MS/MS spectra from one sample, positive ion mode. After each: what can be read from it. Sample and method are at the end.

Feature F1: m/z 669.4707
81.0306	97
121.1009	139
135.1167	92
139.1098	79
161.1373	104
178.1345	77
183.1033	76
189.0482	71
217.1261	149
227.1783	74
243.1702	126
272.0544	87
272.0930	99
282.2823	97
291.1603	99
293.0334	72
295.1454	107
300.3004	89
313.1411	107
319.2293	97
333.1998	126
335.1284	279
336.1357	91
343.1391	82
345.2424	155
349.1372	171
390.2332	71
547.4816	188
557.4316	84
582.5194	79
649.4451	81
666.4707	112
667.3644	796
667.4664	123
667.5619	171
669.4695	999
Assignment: By mass alone: 135.1167 C10H15+, 121.1009 C9H13+. Retention 693 s.

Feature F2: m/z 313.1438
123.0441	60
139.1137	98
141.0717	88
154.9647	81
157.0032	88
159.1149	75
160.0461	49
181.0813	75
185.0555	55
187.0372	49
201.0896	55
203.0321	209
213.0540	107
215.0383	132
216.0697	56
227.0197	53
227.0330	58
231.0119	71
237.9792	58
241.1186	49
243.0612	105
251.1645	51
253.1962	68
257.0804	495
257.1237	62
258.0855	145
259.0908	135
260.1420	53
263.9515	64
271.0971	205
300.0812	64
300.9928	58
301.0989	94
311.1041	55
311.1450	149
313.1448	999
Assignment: C19H21O4+; most likely C19H20O4 as [M+H]+. No structure assigned. Retention 693 s.

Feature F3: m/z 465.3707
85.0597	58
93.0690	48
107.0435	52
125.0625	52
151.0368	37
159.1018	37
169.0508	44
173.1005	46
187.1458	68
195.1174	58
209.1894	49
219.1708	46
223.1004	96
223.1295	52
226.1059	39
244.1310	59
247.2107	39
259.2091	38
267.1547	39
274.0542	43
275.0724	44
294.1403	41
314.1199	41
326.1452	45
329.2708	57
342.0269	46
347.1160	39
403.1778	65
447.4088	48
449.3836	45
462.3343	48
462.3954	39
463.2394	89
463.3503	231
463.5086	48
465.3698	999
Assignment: By mass alone: 169.0508 C9H5N4+, 159.1018 C8H15O3+. Retention 693 s.

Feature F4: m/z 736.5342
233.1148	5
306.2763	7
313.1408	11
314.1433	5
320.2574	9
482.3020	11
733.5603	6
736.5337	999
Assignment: Best ion formula, uncertain: C40H75NNaO9+. A better scan would help confirm this. Retention 691 s.
Assigned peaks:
- 233.1148 C12H18NaO3+
- 306.2763 C18H37NNaO+
- 320.2574 C18H35NNaO2+
- 736.5337 C40H75NNaO9+ precursor

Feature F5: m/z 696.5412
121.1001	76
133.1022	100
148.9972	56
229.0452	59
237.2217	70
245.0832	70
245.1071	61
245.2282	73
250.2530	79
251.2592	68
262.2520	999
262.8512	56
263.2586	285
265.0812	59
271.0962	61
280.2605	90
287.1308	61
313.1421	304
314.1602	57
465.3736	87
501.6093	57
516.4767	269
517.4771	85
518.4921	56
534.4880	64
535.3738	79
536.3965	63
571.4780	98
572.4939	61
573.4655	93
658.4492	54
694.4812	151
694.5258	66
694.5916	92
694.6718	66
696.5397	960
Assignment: C40H74NO8+; most likely C40H73NO8 as [M+H]+. No structure assigned. Retention 691 s.

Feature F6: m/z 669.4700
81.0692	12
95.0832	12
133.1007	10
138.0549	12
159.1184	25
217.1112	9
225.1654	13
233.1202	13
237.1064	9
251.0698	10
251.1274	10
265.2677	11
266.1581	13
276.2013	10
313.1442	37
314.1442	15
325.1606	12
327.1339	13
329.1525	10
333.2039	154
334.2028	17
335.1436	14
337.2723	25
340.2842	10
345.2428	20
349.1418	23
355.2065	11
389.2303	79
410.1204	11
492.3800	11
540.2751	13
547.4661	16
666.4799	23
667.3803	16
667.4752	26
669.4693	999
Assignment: Best ion formula, uncertain: C39H66NaO7+. This spectrum alone may not be enough to confirm it. Retention 691 s.
Assigned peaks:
- 81.0692 C6H9+
- 133.1007 C10H13+
- 251.0698 C16H11O3+
- 251.1274 C14H19O4+
- 313.1442 C19H21O4+
- 333.2039 C18H30NaO4+
- 337.2723 C19H38NaO3+
- 345.2428 C22H33O3+
- 355.2065 C26H27O+
- 389.2303 C21H34NaO5+
- 669.4693 C39H66NaO7+ precursor

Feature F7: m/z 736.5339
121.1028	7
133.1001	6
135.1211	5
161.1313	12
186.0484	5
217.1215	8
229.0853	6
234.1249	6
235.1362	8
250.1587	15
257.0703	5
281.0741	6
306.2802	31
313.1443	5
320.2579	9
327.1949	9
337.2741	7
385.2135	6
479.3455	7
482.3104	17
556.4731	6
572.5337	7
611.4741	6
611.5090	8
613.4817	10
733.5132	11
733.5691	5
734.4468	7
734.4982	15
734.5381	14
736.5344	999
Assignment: Best ion formula, uncertain: C40H75NNaO9+. A better scan would help confirm this. Retention 692 s.
Assigned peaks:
- 229.0853 C14H13O3+
- 235.1362 C17H17N+•
- 250.1587 C18H20N+
- 306.2802 C20H36NO+
- 313.1443 C19H21O4+
- 320.2579 C20H34NO2+
- 327.1949 C21H27O3+
- 337.2741 C21H37O3+
- 736.5344 C40H75NNaO9+ precursor

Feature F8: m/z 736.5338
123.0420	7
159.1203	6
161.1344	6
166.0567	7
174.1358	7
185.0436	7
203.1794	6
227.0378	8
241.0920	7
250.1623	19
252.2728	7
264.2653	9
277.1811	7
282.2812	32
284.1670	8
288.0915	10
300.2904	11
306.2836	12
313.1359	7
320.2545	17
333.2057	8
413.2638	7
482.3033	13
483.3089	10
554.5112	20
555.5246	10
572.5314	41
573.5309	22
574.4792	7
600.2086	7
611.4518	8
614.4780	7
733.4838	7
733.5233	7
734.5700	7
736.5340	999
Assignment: Best ion formula, uncertain: C40H75NNaO9+. A better scan would help confirm this. Retention 689 s.

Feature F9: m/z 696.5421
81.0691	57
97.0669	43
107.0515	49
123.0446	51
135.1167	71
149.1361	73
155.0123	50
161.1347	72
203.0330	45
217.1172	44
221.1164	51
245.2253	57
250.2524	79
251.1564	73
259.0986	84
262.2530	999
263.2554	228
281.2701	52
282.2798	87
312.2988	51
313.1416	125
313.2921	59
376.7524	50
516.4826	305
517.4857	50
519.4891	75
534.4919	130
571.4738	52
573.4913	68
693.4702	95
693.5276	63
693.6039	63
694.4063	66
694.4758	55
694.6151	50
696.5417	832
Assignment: The ion is C40H74NO8+. Likely class: Sphingolipids. Retention 694 s.
Assigned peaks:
- 81.0691 C6H9+
- 123.0446 C7H7O2+
- 135.1167 C10H15+
- 250.2524 C17H32N+
- 262.2530 C18H32N+
- 282.2798 C18H36NO+
- 571.4738 C37H63O4+
- 696.5417 C40H74NO8+ precursor

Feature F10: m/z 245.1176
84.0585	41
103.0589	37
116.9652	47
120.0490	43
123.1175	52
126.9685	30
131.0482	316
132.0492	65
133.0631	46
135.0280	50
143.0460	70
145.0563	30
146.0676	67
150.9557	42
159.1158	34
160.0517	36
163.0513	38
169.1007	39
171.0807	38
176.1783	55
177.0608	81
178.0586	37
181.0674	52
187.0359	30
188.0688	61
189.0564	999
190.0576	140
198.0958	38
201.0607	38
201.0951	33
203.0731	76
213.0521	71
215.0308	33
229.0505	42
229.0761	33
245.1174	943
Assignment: The ion is C15H17O3+. Retention 685 s.

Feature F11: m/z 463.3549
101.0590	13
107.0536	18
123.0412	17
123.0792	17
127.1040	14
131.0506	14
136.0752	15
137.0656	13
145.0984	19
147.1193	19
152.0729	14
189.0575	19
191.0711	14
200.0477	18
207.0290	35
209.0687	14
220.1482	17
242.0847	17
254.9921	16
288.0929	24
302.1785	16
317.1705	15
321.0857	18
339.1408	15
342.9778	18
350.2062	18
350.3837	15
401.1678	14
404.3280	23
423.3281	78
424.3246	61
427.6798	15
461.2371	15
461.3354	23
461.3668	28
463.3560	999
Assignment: Best ion formula, uncertain: C30H48NaO2+. Retention 687 s.

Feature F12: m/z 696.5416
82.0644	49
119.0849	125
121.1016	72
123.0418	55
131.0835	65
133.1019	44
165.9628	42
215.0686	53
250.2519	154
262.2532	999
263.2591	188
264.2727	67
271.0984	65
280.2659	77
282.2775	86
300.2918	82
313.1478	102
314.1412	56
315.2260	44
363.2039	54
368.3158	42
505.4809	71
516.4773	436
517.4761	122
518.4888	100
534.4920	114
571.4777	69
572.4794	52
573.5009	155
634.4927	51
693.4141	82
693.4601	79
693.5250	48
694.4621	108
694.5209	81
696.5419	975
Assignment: C40H74NO8+; most likely C40H73NO8 as [M+H]+. No structure assigned. Likely class: Sphingolipids. Retention 695 s.
Assigned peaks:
- 82.0644 C5H8N+
- 119.0849 C9H11+
- 121.1016 C9H13+
- 133.1019 C10H13+
- 165.9628 C2NO8+
- 262.2532 C18H32N+
- 368.3158 C22H42NO3+
- 516.4773 C34H62NO2+
- 517.4761 C38H61+
- 696.5419 C40H74NO8+ precursor

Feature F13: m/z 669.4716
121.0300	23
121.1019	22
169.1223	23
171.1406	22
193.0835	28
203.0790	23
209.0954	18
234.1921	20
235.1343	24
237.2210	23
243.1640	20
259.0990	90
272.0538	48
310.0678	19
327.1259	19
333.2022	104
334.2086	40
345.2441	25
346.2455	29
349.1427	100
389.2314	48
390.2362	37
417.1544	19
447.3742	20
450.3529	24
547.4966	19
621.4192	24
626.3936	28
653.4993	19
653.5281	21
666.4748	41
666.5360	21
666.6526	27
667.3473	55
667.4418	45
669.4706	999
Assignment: By mass alone: 169.1223 C10H17O2+, 121.1019 C9H13+. Retention 692 s.

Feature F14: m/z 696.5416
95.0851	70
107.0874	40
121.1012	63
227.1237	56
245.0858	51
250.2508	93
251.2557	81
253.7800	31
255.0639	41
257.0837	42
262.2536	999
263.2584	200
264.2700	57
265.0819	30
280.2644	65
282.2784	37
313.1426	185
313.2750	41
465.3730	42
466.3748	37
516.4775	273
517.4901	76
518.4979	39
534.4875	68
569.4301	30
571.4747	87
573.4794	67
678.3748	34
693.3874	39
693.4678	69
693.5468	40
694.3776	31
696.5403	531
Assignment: Likely the lipid HexCer 34:3;O2 (C40H73NO8, [M+H]+). Retention 690 s.
Assigned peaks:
- 95.0851 C7H11+
- 121.1012 C9H13+
- 262.2536 C18H32N+
- 280.2644 C18H34NO+
- 313.1426 C19H21O4+
- 313.2750 C19H37O3+
- 516.4775 C34H62NO2+
- 534.4875 C34H64NO3+
- 571.4747 C37H63O4+
- 696.5403 C40H74NO8+ precursor

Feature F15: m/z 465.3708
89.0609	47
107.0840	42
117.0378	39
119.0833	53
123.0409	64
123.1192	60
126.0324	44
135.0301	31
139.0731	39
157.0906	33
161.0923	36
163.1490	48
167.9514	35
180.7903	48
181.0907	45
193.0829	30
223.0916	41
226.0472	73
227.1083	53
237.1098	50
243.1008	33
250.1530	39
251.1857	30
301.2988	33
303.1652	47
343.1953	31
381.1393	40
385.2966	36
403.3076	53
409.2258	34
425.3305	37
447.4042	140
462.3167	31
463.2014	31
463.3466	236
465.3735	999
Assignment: Best ion formula, uncertain: C30H50NaO2+. Retention 692 s.

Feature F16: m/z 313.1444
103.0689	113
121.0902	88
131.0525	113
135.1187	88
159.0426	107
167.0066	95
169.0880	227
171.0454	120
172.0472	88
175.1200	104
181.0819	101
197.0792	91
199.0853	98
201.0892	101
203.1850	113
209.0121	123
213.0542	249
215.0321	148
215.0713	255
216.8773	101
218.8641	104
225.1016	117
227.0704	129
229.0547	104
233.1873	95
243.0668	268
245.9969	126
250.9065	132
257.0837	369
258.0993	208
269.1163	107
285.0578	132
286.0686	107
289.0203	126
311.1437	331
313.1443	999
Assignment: Best ion formula, uncertain: C19H21O4+. A better scan would help confirm this. Retention 686 s.

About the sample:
Organism or sample type: Citrus sinensis
Instrument: maXis 4G
Preparation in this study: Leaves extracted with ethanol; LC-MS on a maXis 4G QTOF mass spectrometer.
Material: leaf
Extract: ethanol
Method: maXis 4G LC-MS
Dataset: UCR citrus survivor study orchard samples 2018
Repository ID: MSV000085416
